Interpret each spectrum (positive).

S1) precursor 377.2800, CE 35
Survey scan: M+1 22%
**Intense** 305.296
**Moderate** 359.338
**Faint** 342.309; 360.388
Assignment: Ranked ion formulas (unconfirmed): C22H37N2O3+ (46% of fragment height); C20H42O4P+ (46% of fragment height). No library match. RT = 3433 s

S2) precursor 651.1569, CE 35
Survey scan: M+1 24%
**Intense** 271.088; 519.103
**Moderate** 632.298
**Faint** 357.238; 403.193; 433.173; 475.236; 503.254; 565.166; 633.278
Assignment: The ion is C29H31O17+. This scan alone may not settle the call. Much of the strong signal is not assigned to this ion. RT = 3465 s

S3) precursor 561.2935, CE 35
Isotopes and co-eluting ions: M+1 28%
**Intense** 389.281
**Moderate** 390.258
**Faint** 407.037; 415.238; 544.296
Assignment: Ranked ion formulas (unconfirmed): C25H45N4O8S+ (79% of fragment height). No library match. RT = 3500 s

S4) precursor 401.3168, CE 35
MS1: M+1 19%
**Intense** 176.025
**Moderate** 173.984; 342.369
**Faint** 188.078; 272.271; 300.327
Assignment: Ranked ion formulas (unconfirmed): C25H41N2O2+ (41% of fragment height). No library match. RT = 3594 s

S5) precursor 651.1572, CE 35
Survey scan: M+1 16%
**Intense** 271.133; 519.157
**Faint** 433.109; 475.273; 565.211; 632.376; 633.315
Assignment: Ranked ion formulas (unconfirmed): C21H37N2O17P2+ (80% of fragment height). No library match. RT = 3618 s

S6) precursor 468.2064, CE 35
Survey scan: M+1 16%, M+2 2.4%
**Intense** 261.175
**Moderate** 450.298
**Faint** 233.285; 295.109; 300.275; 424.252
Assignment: No confident formula. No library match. RT = 3696 s

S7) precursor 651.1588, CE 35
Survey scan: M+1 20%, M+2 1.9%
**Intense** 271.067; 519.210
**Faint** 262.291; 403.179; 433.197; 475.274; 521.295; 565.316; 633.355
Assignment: The ion is C29H31O17+. This scan alone may not settle the call. (p = 0.91). RT = 3746 s.
Peaks:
  271.067: C8H15O10+

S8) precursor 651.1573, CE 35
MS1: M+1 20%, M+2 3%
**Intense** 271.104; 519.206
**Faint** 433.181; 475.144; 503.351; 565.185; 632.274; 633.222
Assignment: Ranked ion formulas (unconfirmed): C37H26F3N2O4S+ (74% of fragment height). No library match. RT = 3857 s

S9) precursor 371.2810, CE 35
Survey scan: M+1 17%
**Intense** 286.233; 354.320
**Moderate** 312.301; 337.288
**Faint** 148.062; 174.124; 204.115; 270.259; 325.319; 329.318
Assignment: No confident formula. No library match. RT = 3863 s

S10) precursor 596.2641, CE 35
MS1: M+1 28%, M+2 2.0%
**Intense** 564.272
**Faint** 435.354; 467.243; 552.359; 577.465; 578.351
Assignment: Ranked ion formulas (unconfirmed): C36H38NO7+ (52% of fragment height). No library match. RT = 3894 s

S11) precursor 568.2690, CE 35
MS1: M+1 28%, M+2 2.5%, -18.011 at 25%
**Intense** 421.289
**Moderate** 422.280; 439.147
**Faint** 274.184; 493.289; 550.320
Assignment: Ranked ion formulas (unconfirmed): C27H42N3O8S+ (80% of fragment height). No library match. RT = 3900 s

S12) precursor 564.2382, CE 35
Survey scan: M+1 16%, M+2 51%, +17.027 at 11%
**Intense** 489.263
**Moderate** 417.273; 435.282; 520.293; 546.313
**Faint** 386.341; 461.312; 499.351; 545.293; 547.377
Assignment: Ranked ion formulas (unconfirmed): C26H43ClNO8S+ (40% of fragment height). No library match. RT = 3930 s

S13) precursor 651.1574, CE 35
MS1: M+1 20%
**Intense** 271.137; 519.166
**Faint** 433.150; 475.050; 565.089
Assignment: Ranked ion formulas (unconfirmed): C21H37N2O17P2+ (96% of fragment height). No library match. RT = 4018 s

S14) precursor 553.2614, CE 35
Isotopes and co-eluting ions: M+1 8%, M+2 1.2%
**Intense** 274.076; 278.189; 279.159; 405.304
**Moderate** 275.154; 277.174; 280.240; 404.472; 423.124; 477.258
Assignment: Ranked ion formulas (unconfirmed): C26H42N4O5PS+ (75% of fragment height). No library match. RT = 4120 s

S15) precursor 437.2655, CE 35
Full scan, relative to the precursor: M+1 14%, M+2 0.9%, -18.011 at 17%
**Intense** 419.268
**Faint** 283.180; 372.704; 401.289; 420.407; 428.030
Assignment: Best ion formula, uncertain: C21H42O7P+. Much of the strong signal is not assigned to this ion. RT = 4159 s

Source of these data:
Listed for the study as a whole: Petroselinum crispum, blank sample
Instrument: LTQ-FT (Thermo Fisher Scientific)
Sample metadata: cultivar: Paramount; organism: Petroselinum crispum; tissue: root
Data set: LC-MS analysis of parsley
